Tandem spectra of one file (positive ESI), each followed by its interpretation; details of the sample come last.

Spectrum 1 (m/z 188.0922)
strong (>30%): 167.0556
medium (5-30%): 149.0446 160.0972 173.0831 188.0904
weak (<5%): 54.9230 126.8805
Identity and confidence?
Reads as siloxane background ion. Estimated probability 0.95. Eluted at 8.0 min.

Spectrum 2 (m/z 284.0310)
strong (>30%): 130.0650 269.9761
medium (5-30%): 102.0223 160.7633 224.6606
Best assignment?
Reads as inorganic or metal-containing ion. A better scan would help confirm this. Estimated probability 0.73. Eluted at 8.1 min.

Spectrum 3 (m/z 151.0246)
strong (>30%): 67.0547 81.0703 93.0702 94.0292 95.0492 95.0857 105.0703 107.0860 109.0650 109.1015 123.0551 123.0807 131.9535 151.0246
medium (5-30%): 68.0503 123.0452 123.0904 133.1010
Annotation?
No annotation. Eluted at 8.1 min.

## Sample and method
Organism or sample type: Bacillus subtilis
Treatment: asulam
Dataset: ChemProp2-Xenobiotic Metabolism
MassIVE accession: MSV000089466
